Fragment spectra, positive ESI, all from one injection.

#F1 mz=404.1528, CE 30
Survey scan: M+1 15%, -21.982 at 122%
70.0652 2 C4H8N+
72.0806 1 C4H10N+
84.0814 3 C5H10N+
86.0968 5 C5H12N+
116.0703 1 C5H10NO2+
242.1000 5 C9H17NNaO5+ (loss of C6H10O5)
287.1108 7 C11H20NaO7+ (loss of C4H7NO3)
315.1658 1
333.1147 2
404.1524 100 precursor
Assignment: Ion C15H27NNaO10+, likely [M+Na]+ of C15H27NO10; structure open. Another ion of the same compound would help confirm this. Retention time: 232 s.

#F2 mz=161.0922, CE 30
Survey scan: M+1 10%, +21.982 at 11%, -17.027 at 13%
55.0546 4
72.0808 100 C4H10N+ valine immonium
101.9499 4
115.0865 14 C5H11N2O+ (loss of CH2O2)
118.0862 29 C5H12NO2+ (loss of HNCO)
137.9870 5
Assignment: [M+H]+ of C6H12N2O3, probably N-carbamoyl-valine, CC(C)C(NC(N)=O)C(=O)O. Likely class: Carboxylic acids and derivatives. Retention time: 233 s.
Structure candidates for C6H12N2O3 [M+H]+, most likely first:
  N-carbamoyl-valine, CC(C)C(NC(N)=O)C(=O)O (79%)
  not listed (21%)

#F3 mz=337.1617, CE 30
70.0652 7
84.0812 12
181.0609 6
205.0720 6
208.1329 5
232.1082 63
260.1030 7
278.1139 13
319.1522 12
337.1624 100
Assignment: Precursor loses H2O to 319.1522. By mass alone: 84.0812 C5H10N+, 70.0652 C4H8N+. Commonly read as 84.0812 (lysine or pipecolate immonium), though other structures fit. Retention time: 236 s.

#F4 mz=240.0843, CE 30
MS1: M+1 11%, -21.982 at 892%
70.0650 2 C4H8N+ (loss of C5H7NaO5)
76.0394 2 C2H6NO2+ (loss of C7H9NaO3)
84.0812 5 C5H10N+ (loss of C4H5NaO5)
86.0967 3 C5H12N+ (loss of C4H3NaO5)
95.0491 2 C6H7O+ (loss of C3H8NNaO4)
123.0441 5 C7H7O2+ (loss of C2H8NNaO3)
170.0424 3 C5H9NNaO4+ (loss of C4H6O)
173.1286 2
222.1126 2
240.0843 100 precursor
Assignment: [M+Na]+ of C9H15NO5; probably 2-(butanoylamino)pentanedioic acid, CCCC(=O)NC(CCC(=O)O)C(=O)O or a near isomer. Retention time: 236 s.
Structure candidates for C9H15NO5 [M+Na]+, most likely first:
  2-(butanoylamino)pentanedioic acid, CCCC(=O)NC(CCC(=O)O)C(=O)O (33%)
  not listed (67%)

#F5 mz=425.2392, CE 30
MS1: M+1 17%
84.0812 4 C5H10N+
86.0969 3 C5H12N+
210.1603 5 C11H20N3O+
254.1498 7 C12H20N3O3+ (loss of C8H13NO3)
294.2177 3 C16H28N3O2+ (loss of C4H5NO4)
337.2224 3
338.2071 5 C17H28N3O4+ (loss of C3H5NO2)
381.2497 4 C19H33N4O4+ (loss of CO2)
383.2291 8 C18H31N4O5+ (loss of C2H2O)
425.2397 100 precursor
Assignment: Ion C20H33N4O6+, likely [M+H]+ of C20H32N4O6; structure open. Likely class: Carboxylic acids and derivatives. Retention time: 237 s.

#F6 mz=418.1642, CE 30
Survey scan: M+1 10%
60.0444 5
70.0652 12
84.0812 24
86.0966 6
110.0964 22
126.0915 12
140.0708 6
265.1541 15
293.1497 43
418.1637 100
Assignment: By mass alone: 140.0708 C7H10NO2+, 126.0915 C7H12NO+, 110.0964 C7H12N+, 86.0966 C5H12N+, 84.0812 C5H10N+, 70.0652 C4H8N+, 60.0444 C2H6NO+. Commonly read as 84.0812 (lysine or pipecolate immonium), 70.0652 (proline immonium), though other structures fit. Candidate ion formulas, none certain: C17H28N3O7S+ (score 0.49, explains 90%). Retention time: 238 s.

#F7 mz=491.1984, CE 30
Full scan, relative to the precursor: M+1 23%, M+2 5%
86.0969 100 C5H12N+
88.0398 8 C3H6NO2+
148.0604 12 C5H10NO4+
158.0448 7 C6H8NO4+
185.0558 12 C7H9N2O4+
231.0612 25 C8H11N2O6+
261.1444 34 C11H21N2O5+
316.1502 17 C13H22N3O6+ (loss of C6H9NO5)
344.1454 20 C14H22N3O7+ (loss of C5H9NO4)
491.1924 9
Assignment: Ion C19H31N4O11+, likely [M+H]+ of C19H30N4O11; structure open. Retention time: 239 s.
Structure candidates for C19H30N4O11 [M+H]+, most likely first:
  CC(C)CC(NC(=O)C(CC(=O)O)NC(=O)C(N)CC(=O)O)C(=O)NC(CCC(=O)O)C(=O)O (in silico) (7%)
  Asp-Leu-Glu-Asp, CC(C)CC(NC(=O)C(N)CC(=O)O)C(=O)NC(CCC(=O)O)C(=O)NC(CC(=O)O)C(=O)O (3%)
  not listed (90%)

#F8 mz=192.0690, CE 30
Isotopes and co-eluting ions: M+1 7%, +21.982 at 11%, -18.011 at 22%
55.0182 16 C3H3O+ (loss of C4H11NO2S)
86.0605 71 C4H8NO+ (loss of C3H6O2S)
102.0373 6 C4H8NS+ (loss of C3H6O3)
105.0004 23 C3H5O2S+ (loss of C4H9NO)
115.0210 4 C5H7OS+ (loss of C2H7NO2)
120.0478 4 C4H10NOS+ (loss of C3H4O2)
132.0478 100 C5H10NOS+ (loss of C2H4O2)
133.0317 37 C5H9O2S+ (loss of C2H5NO)
146.0964 10
174.0579 17 C7H12NO2S+ (loss of H2O)
Assignment: [M+H]+ of C7H13NO3S, probably 3-(2-acetamidoethylsulfanyl)propanoic acid, CC(=O)NCCSCCC(=O)O. Likely class: Carboxylic acids and derivatives. Retention time: 240 s.
Structure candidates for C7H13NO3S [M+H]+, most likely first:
  3-(2-acetamidoethylsulfanyl)propanoic acid, CC(=O)NCCSCCC(=O)O (73%)
  not listed (27%)

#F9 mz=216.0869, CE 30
70.0652 25 C4H8N+ pyrrolinium (proline/pyrrolidine immonium)
84.0813 5 C5H10N+ (loss of C4H4O5)
96.0449 7 C5H6NO+ (loss of C4H8O4)
101.0235 8 C4H5O3+ (loss of C5H9NO2)
116.0712 9 C5H10NO2+ (loss of C4H4O3)
121.0649 22 C8H9O+ (loss of CH5NO4)
162.1076 10
170.0813 13 C8H12NO3+ (loss of CH2O2)
198.0763 100 C9H12NO4+ (loss of H2O)
216.0861 9 precursor
Assignment: [M+H]+ of C9H13NO5, probably Succinyl-L-proline, O=C(O)CCC(=O)N1CCCC1C(=O)O. Likely class: Carboxylic acids and derivatives. The spectrum may be mixed. Retention time: 240 s.
Structure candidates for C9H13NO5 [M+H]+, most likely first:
  Succinyl-L-proline, O=C(O)CCC(=O)N1CCCC1C(=O)O (76%)
  not listed (24%)

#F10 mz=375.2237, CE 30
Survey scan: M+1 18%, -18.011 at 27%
84.0812 78 C5H10N+
86.0969 9 C5H12N+
101.1074 6 C5H13N2+
129.1022 33 C6H13N2O+
201.1239 4 C9H17N2O3+ (loss of C7H14N2O3)
226.1190 4 C10H16N3O3+ (loss of C6H15NO3)
244.1316 5
262.1385 4
358.1985 4 C16H28N3O6+ (loss of NH3)
375.2241 100 precursor
Assignment: Ion C16H31N4O6+, likely [M+H]+ of C16H30N4O6; structure open. Retention time: 242 s.
Structure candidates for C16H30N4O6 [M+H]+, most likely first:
  isoleucylaspartyllysine, CCC(C)C(N)C(=O)NC(CC(=O)O)C(=O)NC(CCCCN)C(=O)O (24%)
  leucylaspartyllysine, CC(C)CC(N)C(=O)NC(CC(=O)O)C(=O)NC(CCCCN)C(=O)O (7%)
  not listed (69%)

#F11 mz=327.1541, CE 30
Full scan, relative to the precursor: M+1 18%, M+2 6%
70.0652 4 C4H8N+
84.0812 20 C5H10N+
86.0969 9 C5H12N+
129.1024 5 C6H13N2O+ (loss of C9H10O5)
130.0865 10 C6H12NO2+ (loss of C9H11NO4)
136.0758 14 C8H10NO+ (loss of C7H13NO5)
147.1131 4 C6H15N2O2+ (loss of C9H8O4)
156.0657 12 C7H10NO3+ (loss of C8H13NO3)
285.1433 4
327.1553 100 precursor
Assignment: Ion formula probably C15H23N2O6+. Retention time: 242 s.

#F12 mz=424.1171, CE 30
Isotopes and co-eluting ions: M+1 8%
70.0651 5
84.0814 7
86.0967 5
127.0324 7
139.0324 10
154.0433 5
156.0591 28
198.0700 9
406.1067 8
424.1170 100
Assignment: Precursor loses H2O to 406.1067. Candidate ion formulas, none certain: C18H22N3O7S+ (score 0.86, explains 83%). Top candidate: [M+H]+ of C18H21N3O7S. Under C18H22N3O7S+: fragments: 406.1067 C18H20N3O6S+, 198.0700 C8H12N3OS+, 156.0591 C6H10N3S+, 154.0433 C6H8N3S+, 139.0324 C6H7N2S+, 127.0324 C5H7N2S+, 86.0967 C5H12N+, 84.0814 C5H10N+, 70.0651 C4H8N+. Retention time: 243 s.

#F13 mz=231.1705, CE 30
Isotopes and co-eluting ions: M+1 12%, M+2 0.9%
69.0700 4 C5H9+ (loss of C6H14N2O3)
86.0969 100 C5H12N+ (loss of C6H11NO3)
118.0863 2
185.1651 2
231.1704 15 precursor
Assignment: [M+H]+ of C11H22N2O3; a weak lead is H-Ile-Val-OH, CCC(C)C(N)C(=O)NC(C(=O)O)C(C)C or something close to it. Likely class: Carboxylic acids and derivatives. Retention time: 244 s.
Structure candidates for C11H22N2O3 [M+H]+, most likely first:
  H-Ile-Val-OH, CCC(C)C(N)C(=O)NC(C(=O)O)C(C)C (26%)
  Leucylvaline, CC(C)CC(N)C(=O)NC(C(=O)O)C(C)C (6%)
  not listed (68%)

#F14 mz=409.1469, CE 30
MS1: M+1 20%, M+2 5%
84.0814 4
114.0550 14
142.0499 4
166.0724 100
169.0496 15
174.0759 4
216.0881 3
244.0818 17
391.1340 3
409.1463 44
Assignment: Candidate ion formulas, none certain: C16H21N6O7+ (score 0.61, explains 90%). Top candidate: [M+H]+ of C16H20N6O7. Under C16H21N6O7+: assigned ions: 244.0818 C10H14NO6+, 174.0759 C7H12NO4+, 169.0496 C8H9O4+, 166.0724 C6H8N5O+, 114.0550 C5H8NO2+, 84.0814 C5H10N+. Retention time: 244 s.

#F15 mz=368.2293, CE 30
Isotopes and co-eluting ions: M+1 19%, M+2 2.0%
72.0808 10 C4H10N+
110.0712 100 C5H8N3+
138.0662 8 C6H8N3O+
164.1184 27 C9H14N3+
192.1138 5 C10H14N3O+ (loss of C7H16N2O3)
209.1398 70 C10H17N4O+ (loss of C7H13NO3)
231.1707 7 C11H23N2O3+ (loss of C6H7N3O)
237.1347 90 C11H17N4O2+ (loss of C6H13NO2)
255.1453 5 C11H19N4O3+ (loss of C6H11NO)
368.2292 80 precursor
Assignment: Ion C17H30N5O4+, likely [M+H]+ of C17H29N5O4; structure open. Retention time: 245 s.
Structure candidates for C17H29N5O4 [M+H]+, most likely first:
  CCC(C)C(NC(=O)C(NC(=O)C(N)Cc1cnc[nH]1)C(C)C)C(=O)O (17%)
  CC(C)CC(NC(=O)C(NC(=O)C(N)Cc1cnc[nH]1)C(C)C)C(=O)O (6%)
  not listed (77%)

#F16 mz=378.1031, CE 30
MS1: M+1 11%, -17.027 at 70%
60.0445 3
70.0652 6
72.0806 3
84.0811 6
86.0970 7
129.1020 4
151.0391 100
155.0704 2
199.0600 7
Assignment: By mass alone: 84.0811 C5H10N+, 70.0652 C4H8N+. Retention time: 245 s.

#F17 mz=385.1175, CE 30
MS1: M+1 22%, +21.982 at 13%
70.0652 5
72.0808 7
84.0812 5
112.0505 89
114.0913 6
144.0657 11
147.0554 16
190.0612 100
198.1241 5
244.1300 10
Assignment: Candidate ion formulas, none certain: C15H21N4O6S+ (score 0.69, explains 93%). Top candidate: [M+H]+ of C15H20N4O6S. Under C15H21N4O6S+: fragments: 244.1300 C10H18N3O4+, 198.1241 C9H16N3O2+, 190.0612 C9H8N3O2+, 147.0554 C8H7N2O+, 144.0657 C6H10NO3+, 114.0913 C6H12NO+, 112.0505 C4H6N3O+, 84.0812 C5H10N+, 72.0808 C4H10N+, 70.0652 C4H8N+. Retention time: 246 s.

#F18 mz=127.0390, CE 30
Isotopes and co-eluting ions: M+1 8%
53.0389 1 C4H5+ (loss of C2H2O3)
81.0341 1 C5H5O+ (loss of CH2O2)
81.0704 1
84.9601 1
109.0283 2 C6H5O2+ (loss of H2O)
121.9934 1
127.0390 100 precursor
Assignment: Ion formula C6H7O3+; adduct and structure open. This scan alone may not settle the call. Retention time: 247 s.

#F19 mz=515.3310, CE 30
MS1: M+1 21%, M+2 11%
70.0651 9 C4H8N+
72.0807 6 C4H10N+
84.0813 8 C5H10N+
86.0969 23 C5H12N+
129.1021 4 C6H13N2O+
131.1178 7 C6H15N2O+
158.0925 7 C6H12N3O2+
175.1189 10 C6H15N4O2+
242.1497 7 C11H20N3O3+
515.3314 100 precursor
Assignment: Ion formula probably C22H43N8O6+. Retention time: 247 s.

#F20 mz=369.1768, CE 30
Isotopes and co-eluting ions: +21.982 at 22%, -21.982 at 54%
70.0652 94 C4H8N+
84.0813 11 C5H10N+
110.0712 13 C5H8N3+
127.0501 28 C5H7N2O2+
224.1031 100 C10H14N3O3+ (loss of C6H11NO3)
238.1383 7
252.0980 66 C11H14N3O4+ (loss of C5H11NO2)
323.1715 29 C15H23N4O4+ (loss of CH2O2)
351.1664 11 C16H23N4O5+ (loss of H2O)
369.1750 22 precursor
Assignment: Ion C16H25N4O6+, likely [M+H]+ of C16H24N4O6; structure open. Likely class: Carboxylic acids and derivatives. Retention time: 248 s.

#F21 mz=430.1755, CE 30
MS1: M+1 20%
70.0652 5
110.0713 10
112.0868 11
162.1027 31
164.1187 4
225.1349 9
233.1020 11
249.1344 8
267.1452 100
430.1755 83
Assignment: By mass alone: 162.1027 C9H12N3+, 112.0868 C5H10N3+, 110.0713 C5H8N3+, 70.0652 C4H8N+. Candidate ion formulas, none certain: C17H28N5O6S+ (score 0.33, explains 97%). Retention time: 248 s.

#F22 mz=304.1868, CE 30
74.0600 10 C3H8NO+
86.0969 100 C5H12N+
101.0710 11 C4H9N2O+
127.0502 55 C5H7N2O2+ (loss of C8H19NO3)
132.1020 72 C6H14NO2+ (loss of C7H12N2O3)
145.0608 22 C5H9N2O3+ (loss of C8H17NO2)
173.0559 44 C6H9N2O4+ (loss of C7H17NO)
187.1442 12 C9H19N2O2+ (loss of C4H7NO3)
191.1026 17 C7H15N2O4+ (loss of C6H11NO)
215.1394 24 C10H19N2O3+ (loss of C3H7NO2)
Assignment: Ion formula probably C13H26N3O5+. This spectrum alone may not be enough to confirm it. The spectrum may be mixed. Retention time: 249 s.
Structure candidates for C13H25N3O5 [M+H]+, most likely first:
  Val-Ser-Val, CC(C)C(N)C(=O)NC(CO)C(=O)NC(C(=O)O)C(C)C (35%)
  not listed (65%)

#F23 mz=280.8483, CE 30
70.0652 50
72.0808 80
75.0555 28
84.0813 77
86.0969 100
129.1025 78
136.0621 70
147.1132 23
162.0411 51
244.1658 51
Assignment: By mass alone: 75.0555 C2H7N2O+, 72.0808 C4H10N+, 70.0652 C4H8N+. Commonly read as 70.0652 (proline immonium), though other structures fit. Retention time: 250 s.

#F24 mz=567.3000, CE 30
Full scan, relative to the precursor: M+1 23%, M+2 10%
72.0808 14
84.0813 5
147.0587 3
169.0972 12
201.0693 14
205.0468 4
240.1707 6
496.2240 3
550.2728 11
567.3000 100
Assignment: Precursor loses NH3 to 550.2728. Candidate ion formulas, none certain: C31H43N4O4S+ (score 0.60, explains 83%). Under C31H43N4O4S+: fragments: 550.2728 C31H40N3O4S+, 240.1707 C12H22N3O2+, 169.0972 C8H13N2O2+, 147.0587 C5H11N2OS+, 84.0813 C5H10N+, 72.0808 C4H10N+. Retention time: 250 s.

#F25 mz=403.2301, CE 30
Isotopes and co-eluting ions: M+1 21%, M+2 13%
60.0558 5
70.0652 23 C4H8N+
84.0812 5 C5H10N+
86.0969 11 C5H12N+
112.0867 6 C5H10N3+
183.1243 4 C8H15N4O+
273.1193 8 C10H17N4O5+ (loss of C6H14N2O)
290.1459 17 C10H20N5O5+ (loss of C6H11NO)
386.2020 4
403.2304 100 precursor
Assignment: [M+H]+ of C16H30N6O6; a weak lead is Asp-Arg-Ile, CCC(C)C(NC(=O)C(CCCN=C(N)N)NC(=O)C(N)CC(=O)O)C(=O)O or something close to it. Retention time: 251 s.

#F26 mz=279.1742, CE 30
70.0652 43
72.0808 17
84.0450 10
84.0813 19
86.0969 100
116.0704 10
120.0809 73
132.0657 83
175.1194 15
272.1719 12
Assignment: By mass alone: 132.0657 C5H10NO3+, 116.0704 C5H10NO2+, 86.0969 C5H12N+, 84.0813 C5H10N+, 72.0808 C4H10N+, 70.0652 C4H8N+. Commonly read as 86.0969 (leucine or isoleucine immonium), 84.0813 (lysine or pipecolate immonium), 70.0652 (proline immonium), though other structures fit. The spectrum may be mixed. Retention time: 251 s.

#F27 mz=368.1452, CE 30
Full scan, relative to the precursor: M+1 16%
70.0652 4
84.0813 4 C5H10N+
106.0499 3
120.0808 71 C8H10N+
130.0655 5 C9H8N+
189.1025 5 C11H13N2O+ (loss of C5H9NO6)
218.0811 7 C12H12NO3+ (loss of C4H10N2O4)
235.1079 100 C12H15N2O3+ (loss of C4H7NO4)
263.1028 31 C13H15N2O4+ (loss of C3H7NO3)
350.1341 11 C16H20N3O6+ (loss of H2O)
Assignment: [M+H]+ of C16H21N3O7; a weak lead is Asp-Phe-Ser, NC(CC(=O)O)C(=O)NC(Cc1ccccc1)C(=O)NC(CO)C(=O)O or something close to it. Retention time: 251 s.
Structure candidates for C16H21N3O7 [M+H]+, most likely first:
  Asp-Phe-Ser, NC(CC(=O)O)C(=O)NC(Cc1ccccc1)C(=O)NC(CO)C(=O)O (24%)
  NC(CC(=O)NC(Cc1ccccc1)C(=O)NC(CO)C(=O)O)C(=O)O (in silico) (5%)
  not listed (71%)

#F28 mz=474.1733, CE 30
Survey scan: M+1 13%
70.0652 7 C4H8N+
84.0810 5 C5H10N+
86.0969 5 C5H12N+
189.0868 9 C7H13N2O4+
259.1201 5
284.1141 6 C14H14N5O2+ (loss of C6H10N2O5)
302.1239 5 C13H20NO7+ (loss of C7H4N6)
327.1199 11
345.1308 100 C15H17N6O4+ (loss of C5H7NO3)
474.1712 28 precursor
Assignment: [M+H]+ of C20H23N7O7; best candidate, uncertain: Folinic acid, Nc1nc(=O)c2c([nH]1)NCC(CNc1ccc(C(=O)NC(CCC(=O)O)C(=O)O)cc1)N2C=O. Retention time: 252 s.
Structure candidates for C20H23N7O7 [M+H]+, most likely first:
  Folinic acid, Nc1nc(=O)c2c([nH]1)NCC(CNc1ccc(C(=O)NC(CCC(=O)O)C(=O)O)cc1)N2C=O (56%)
  CN1C(=O)c2nc(N)nc(=O)n2CC1CNc1ccc(C(=O)NC(CCC(=O)O)C(=O)O)cc1 (15%)
  10-Formyltetrahydrofolate, Nc1nc2c(c(=O)[nH]1)NC(CN(C=O)c1ccc(C(=O)NC(CCC(=O)O)C(=O)O)cc1)CN2 (5%)
  Nc1nc(O)c2c(n1)NC(CNc1ccc(C(=O)NC(CCC(=O)O)C(=O)O)cc1)CN2C=O (5%)
  not listed (19%)

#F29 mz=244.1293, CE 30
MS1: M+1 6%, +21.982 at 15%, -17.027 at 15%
70.0653 4
72.0807 4
84.0811 4
86.0968 5 C5H12N+ (loss of C5H6N2O4)
114.0662 100 C4H8N3O+ (loss of C6H10O3)
244.1297 35 precursor
Assignment: Ion formula probably C10H18N3O4+. This spectrum alone may not be enough to confirm it. Retention time: 254 s.
Structure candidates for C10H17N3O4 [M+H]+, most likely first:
  Pro-Gln, NC(=O)CCC(NC(=O)C1CCCN1)C(=O)O (11%)
  not listed (89%)

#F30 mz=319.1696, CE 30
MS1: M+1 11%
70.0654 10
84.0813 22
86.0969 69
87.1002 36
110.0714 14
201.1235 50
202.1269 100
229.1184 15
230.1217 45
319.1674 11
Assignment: Ion formula C13H24N3O6+; adduct and structure open. The selected precursor is its M+1 isotope peak. Retention time: 255 s.

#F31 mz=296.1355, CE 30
70.0653 2
84.0813 4 C5H10N+
86.0969 4
164.0932 100 C7H10N5+ (loss of C5H8O4)
296.1350 68 precursor
Assignment: [M+H]+ of C12H17N5O4; best candidate, uncertain: N6,N6-Dimethyladenosine, CN(C)c1ncnc2c1ncn2C1OC(CO)C(O)C1O. Likely class: Purine nucleosides. Retention time: 257 s.
Structure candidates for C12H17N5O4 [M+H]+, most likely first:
  N6,N6-Dimethyladenosine, CN(C)c1ncnc2c1ncn2C1OC(CO)C(O)C1O (57%)
  not listed (43%)

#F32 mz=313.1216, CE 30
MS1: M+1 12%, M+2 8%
56.0498 27 C3H6N+
61.0108 8 C2H5S+
84.0813 10 C5H10N+
86.0970 6 C5H12N+
104.0530 60 C4H10NS+
136.0759 100 C8H10NO+ (loss of C6H11NO3S)
150.0585 8 C5H12NO2S+ (loss of C9H9NO2)
182.0813 10 C9H12NO3+ (loss of C5H9NOS)
296.0950 5 C14H18NO4S+ (loss of NH3)
313.1187 26 precursor
Assignment: [M+H]+ of C14H20N2O4S; probably Methionyl-tyrosine, CSCCC(N)C(=O)NC(Cc1ccc(O)cc1)C(=O)O or a near isomer. Likely class: Carboxylic acids and derivatives. Retention time: 257 s.
Structure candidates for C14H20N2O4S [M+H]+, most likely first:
  Methionyl-tyrosine, CSCCC(N)C(=O)NC(Cc1ccc(O)cc1)C(=O)O (75%)
  Tyr-Met, CSCCC(NC(=O)C(N)Cc1ccc(O)cc1)C(=O)O (3%)
  not listed (22%)

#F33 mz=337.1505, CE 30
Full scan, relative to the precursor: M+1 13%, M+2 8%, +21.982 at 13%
70.0651 10 C4H8N+
76.0395 6 C2H6NO2+
84.0812 11 C5H10N+
86.0969 19 C5H12N+
120.0808 73 C8H10N+
133.0609 17 C4H9N2O3+
177.1024 100 C10H13N2O+ (loss of C5H8N2O4)
205.0974 41 C11H13N2O2+ (loss of C4H8N2O3)
262.1194 8 C13H16N3O3+ (loss of C2H5NO2)
319.1400 15 C15H19N4O4+ (loss of H2O)
Assignment: [M+H]+ of C15H20N4O5; a weak lead is NCC(=O)NC(Cc1ccccc1)C(=O)NCC(=O)NCC(=O)O or something close to it. Retention time: 258 s.
Structure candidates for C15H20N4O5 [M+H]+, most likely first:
  NCC(=O)NC(Cc1ccccc1)C(=O)NCC(=O)NCC(=O)O (51%)
  not listed (49%)

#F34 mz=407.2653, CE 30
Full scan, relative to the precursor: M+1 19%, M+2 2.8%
84.0813 16 C5H10N+
86.0969 40 C5H12N+
120.0808 44 C8H10N+
129.1023 12 C6H13N2O+
130.0865 20 C6H12NO2+
147.1129 40 C6H15N2O2+
233.1651 24 C14H21N2O+ (loss of C7H14N2O3)
251.1393 7 C13H19N2O3+ (loss of C8H16N2O)
252.1421 12
407.2659 100 precursor
Assignment: [M+H]+ of C21H34N4O4; a weak lead is phenylalanylleucyllysine, CC(C)CC(NC(=O)C(N)Cc1ccccc1)C(=O)NC(CCCCN)C(=O)O or something close to it. Likely class: Polypeptides. Retention time: 258 s.
Structure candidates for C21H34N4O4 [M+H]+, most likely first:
  phenylalanylleucyllysine, CC(C)CC(NC(=O)C(N)Cc1ccccc1)C(=O)NC(CCCCN)C(=O)O (65%)
  FIK, CCC(C)C(NC(=O)C(N)Cc1ccccc1)C(=O)NC(CCCCN)C(=O)O (4%)
  not listed (31%)

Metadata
Mass spectrometer: Thermo Q Exactive Orbitrap
Preparation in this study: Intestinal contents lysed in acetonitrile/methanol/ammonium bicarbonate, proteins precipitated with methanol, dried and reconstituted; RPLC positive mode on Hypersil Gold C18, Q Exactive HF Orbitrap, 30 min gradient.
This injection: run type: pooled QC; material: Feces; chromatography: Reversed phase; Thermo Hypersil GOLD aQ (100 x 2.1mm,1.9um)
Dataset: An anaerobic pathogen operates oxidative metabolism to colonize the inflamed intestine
